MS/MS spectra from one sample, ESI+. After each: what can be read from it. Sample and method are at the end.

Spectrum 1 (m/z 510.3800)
275.2007 (100) [C18H27O2+]
321.2427 (35) [C20H33O3+]
95.0857 (28) [C7H11+]
145.1018 (24) [C11H13+]
81.0702 (24) [C6H9+]
83.0858 (22) [C6H11+]
107.0856 (22) [C8H11+]
133.1015 (21) [C10H13+]
163.1123 (20) [C11H15O+]
93.0699 (20) [C7H9+]
119.0860 (20) [C9H11+]
254.2466 (19)
149.0964 (18) [C10H13O+]
257.1910 (17) [C18H25O+]
Identity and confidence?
Best ion formula, uncertain: C29H52NO6+. (p = 0.78). tR 835 s.

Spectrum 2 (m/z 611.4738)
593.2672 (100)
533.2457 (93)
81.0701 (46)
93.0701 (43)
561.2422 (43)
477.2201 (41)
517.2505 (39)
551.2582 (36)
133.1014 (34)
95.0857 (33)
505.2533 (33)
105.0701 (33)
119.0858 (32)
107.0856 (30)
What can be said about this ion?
Fragments with one fitting formula: 133.1014 C10H13+, 119.0858 C9H11+, 107.0856 C8H11+, 105.0701 C8H9+, 95.0857 C7H11+, 93.0701 C7H9+, 81.0701 C6H9+. tR 863 s.

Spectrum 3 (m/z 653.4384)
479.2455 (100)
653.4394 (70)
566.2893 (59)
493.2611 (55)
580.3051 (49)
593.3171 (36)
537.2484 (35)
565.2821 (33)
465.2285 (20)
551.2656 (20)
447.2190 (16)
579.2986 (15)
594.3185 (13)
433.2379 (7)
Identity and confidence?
Best ion formula, uncertain: C38H62NaO7+. Another ion of the same compound would help confirm this. Some main peaks are unassigned, so the spectrum may be mixed. tR 880 s.

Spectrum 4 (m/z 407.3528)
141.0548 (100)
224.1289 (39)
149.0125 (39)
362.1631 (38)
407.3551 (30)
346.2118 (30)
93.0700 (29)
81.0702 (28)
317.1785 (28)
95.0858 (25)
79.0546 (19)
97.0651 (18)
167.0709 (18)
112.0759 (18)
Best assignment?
Fragments with one fitting formula: 141.0548 C7H9O3+, 112.0759 C6H10NO+, 97.0651 C6H9O+, 95.0858 C7H11+, 93.0700 C7H9+, 81.0702 C6H9+, 79.0546 C6H7+. tR 929 s.

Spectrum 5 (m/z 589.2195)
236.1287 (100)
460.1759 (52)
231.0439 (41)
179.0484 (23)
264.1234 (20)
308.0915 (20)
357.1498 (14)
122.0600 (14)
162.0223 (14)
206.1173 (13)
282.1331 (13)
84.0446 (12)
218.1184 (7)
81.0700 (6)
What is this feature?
Mass differences fit C5H7NO3 to 460.1759. Fragments with one fitting formula: 84.0446 C4H6NO+, 81.0700 C6H9+. tR 936 s.

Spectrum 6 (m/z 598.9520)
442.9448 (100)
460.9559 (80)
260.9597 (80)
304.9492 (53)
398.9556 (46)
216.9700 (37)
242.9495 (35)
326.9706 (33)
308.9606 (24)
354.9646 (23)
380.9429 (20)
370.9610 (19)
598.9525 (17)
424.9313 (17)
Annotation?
Reads as inorganic or metal-containing ion. (p = 0.80). tR 945 s.

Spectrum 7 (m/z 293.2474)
81.0701 (100) [C6H9+]
95.0856 (88) [C7H11+]
109.1014 (50) [C8H13+]
113.9639 (48)
123.1169 (33) [C9H15+]
131.9744 (30)
293.2478 (29) [C19H33O2+ (precursor)]
93.0701 (17) [C7H9+]
225.9802 (14)
121.1015 (14) [C9H13+]
79.0544 (14) [C6H7+]
107.0858 (13) [C8H11+]
179.9739 (11)
275.2003 (11)
Annotation?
Likely formula C19H32O2 ([M+H]+, ion C19H33O2+). Class: Fatty Acyls. (p = 0.90). tR 955 s.

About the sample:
Organism listed for the study: Solanum lycopersicum
MS platform: Q Exactive
Run details: material: soil; method: Scherzo column, positive ESI, Q Exactive; extract: methanol-water (1:1)
Study: Tomato Endophyte Positive Mode
